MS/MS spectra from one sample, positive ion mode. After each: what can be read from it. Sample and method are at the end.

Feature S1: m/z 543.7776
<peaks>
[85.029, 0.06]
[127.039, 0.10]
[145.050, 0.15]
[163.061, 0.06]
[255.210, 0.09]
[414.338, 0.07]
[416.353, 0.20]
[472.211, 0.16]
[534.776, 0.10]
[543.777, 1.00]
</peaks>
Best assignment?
Low-mass fragments fit 127.039 C6H7O3+. No confident formula. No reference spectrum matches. Retention 271 s.

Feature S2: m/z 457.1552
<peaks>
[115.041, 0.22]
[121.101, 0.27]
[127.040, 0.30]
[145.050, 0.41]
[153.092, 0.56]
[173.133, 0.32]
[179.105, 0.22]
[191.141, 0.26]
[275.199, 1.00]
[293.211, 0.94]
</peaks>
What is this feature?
Low-mass fragments fit 173.133 C13H17+, 153.092 C9H13O2+, 145.050 C6H9O4+, 127.040 C6H7O3+, 121.101 C9H13+. No confident formula. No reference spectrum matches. Retention 279 s.

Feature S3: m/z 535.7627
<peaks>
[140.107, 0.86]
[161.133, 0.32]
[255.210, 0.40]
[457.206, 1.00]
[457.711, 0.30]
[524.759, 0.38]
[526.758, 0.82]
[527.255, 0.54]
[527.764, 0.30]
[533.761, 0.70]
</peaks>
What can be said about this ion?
Low-mass fragments fit 161.133 C12H17+, 140.107 C8H14NO+. No confident formula. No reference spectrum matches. Retention 261 s.

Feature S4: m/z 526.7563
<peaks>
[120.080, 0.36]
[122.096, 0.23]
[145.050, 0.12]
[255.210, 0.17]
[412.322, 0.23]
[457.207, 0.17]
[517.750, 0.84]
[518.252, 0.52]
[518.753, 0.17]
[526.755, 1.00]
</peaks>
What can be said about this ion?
Low-mass fragments fit 145.050 C6H9O4+, 122.096 C8H12N+, 120.080 C8H10N+. No confident formula. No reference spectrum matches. Retention 253 s.

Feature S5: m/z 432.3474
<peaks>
[112.077, 0.05]
[137.097, 0.08]
[165.091, 1.00] = C10H13O2+
[166.097, 0.14]
[191.106, 0.05]
[414.338, 0.41] = C27H44NO2+ (loss of H2O)
[415.343, 0.11]
[430.377, 0.09]
</peaks>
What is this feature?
Ion formula probably C27H46NO3+. (p = 0.70). Retention 302 s.

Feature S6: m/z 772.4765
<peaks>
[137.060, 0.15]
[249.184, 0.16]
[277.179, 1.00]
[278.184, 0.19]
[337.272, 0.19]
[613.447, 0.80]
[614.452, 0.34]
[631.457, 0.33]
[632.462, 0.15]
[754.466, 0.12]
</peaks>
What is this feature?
Neutral losses: H2O to 754.466, C2H8NO4P to 631.457. No confident formula. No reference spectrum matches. Retention 485 s.

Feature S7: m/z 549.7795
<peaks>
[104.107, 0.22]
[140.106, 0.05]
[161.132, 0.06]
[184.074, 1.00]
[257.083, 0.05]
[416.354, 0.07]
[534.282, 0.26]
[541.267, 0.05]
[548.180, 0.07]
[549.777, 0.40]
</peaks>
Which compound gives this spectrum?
Low-mass fragments fit 161.132 C12H17+, 104.107 C5H14NO+. No confident formula. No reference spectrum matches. Retention 292 s.

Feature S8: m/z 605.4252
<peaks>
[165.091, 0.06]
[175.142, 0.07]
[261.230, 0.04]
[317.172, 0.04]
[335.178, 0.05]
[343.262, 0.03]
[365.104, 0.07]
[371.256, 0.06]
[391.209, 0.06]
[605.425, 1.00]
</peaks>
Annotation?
Ion formula probably C30H62NaO10+. This ion alone may not settle the call. Retention 464 s.

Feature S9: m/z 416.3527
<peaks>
[126.127, 0.03] = C8H16N+
[149.020, 0.08]
[159.117, 0.04] = C12H15+
[161.133, 0.23] = C12H17+
[162.138, 0.03]
[255.215, 0.05]
[273.220, 0.18]
[398.344, 0.17] = C27H44NO+ (loss of H2O)
[399.345, 0.05]
[416.353, 1.00] = precursor
</peaks>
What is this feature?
Ion formula probably C27H46NO2+. The call may need more than this one scan. (p = 0.60). Retention 333 s.
Ranked candidates for C27H45NO2 [M+H]+: 0.49 Tomatidine, CC1CCC2(NC1)OC1CC3C4CCC5CC(O)CCC5(C)C4CCC3(C)C1C2C; 0.51 none of these

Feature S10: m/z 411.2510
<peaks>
[95.086, 0.05] = C7H11+
[98.985, 0.27] = H4O4P+
[109.101, 0.04]
[155.010, 0.54] = C3H8O5P+
[173.020, 0.10] = C3H10O6P+
[239.236, 0.07]
[257.247, 0.03]
[313.274, 1.00] = C19H37O3+ (loss of H3PO4)
[314.277, 0.26]
[315.281, 0.03]
</peaks>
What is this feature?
Probably LPA 16:0, C19H39O7P, as [M+H]+. (p = 0.78). Retention 443 s.

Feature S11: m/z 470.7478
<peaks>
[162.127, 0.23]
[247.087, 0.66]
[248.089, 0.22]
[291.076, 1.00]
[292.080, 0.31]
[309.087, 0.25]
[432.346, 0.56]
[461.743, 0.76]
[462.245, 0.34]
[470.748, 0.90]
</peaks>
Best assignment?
Low-mass fragments fit 162.127 C11H16N+. No confident formula. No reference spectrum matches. Retention 251 s.

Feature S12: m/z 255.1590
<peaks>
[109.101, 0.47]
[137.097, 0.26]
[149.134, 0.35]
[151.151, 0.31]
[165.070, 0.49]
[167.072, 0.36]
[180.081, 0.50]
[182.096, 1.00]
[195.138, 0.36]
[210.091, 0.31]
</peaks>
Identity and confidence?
The ion is C14H23O4+. A better scan would help confirm this. Much of the strong signal is not assigned to this ion. Retention 332 s.

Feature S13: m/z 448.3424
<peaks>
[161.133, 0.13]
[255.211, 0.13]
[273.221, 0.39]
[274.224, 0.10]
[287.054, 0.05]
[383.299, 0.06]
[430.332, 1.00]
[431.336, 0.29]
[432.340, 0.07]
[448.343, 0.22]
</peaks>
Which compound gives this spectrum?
Neutral losses: H2O to 430.332. Candidate ion formulas, none certain: C27H46NO4+, score 0.97. The first would be C27H45NO4 as [M+H]+. Assuming C27H46NO4+: main product ions: 430.332 C27H44NO3+, 273.221 C19H29O+, 255.211 C19H27+, 161.133 C12H17+. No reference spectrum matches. Retention 248 s.

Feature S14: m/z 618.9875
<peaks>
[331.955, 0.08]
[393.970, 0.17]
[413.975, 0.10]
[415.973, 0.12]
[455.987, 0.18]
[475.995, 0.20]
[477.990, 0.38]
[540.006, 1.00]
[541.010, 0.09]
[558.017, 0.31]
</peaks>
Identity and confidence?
Reads as inorganic or metal-containing ion. (p = 0.80). Retention 297 s.

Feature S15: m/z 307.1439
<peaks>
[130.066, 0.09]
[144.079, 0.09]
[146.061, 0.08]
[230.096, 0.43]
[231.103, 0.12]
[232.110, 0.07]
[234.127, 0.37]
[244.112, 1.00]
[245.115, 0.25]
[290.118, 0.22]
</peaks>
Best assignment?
Neutral losses: NH3 to 290.118. Candidate ion formulas, none certain: C19H19N2O2+, score 0.87; C11H23N4O4S+, score 0.13. Assuming C19H19N2O2+: main product ions: 290.118 C19H16NO2+, 244.112 C18H14N+, 234.127 C17H16N+, 230.096 C17H12N+, 130.066 C9H8N+. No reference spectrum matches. Retention 250 s.

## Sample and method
Source given for the study: food metagenome
Acquired on: maXis
This injection: material: food; method: C18 reverse phase, positive ESI, maXis Impact HD; extract: ethanol-water
Study: GFOP - Food - Plate1-26;28
Tags: Food, Global FoodOmics, GFOP, Beverage
MassIVE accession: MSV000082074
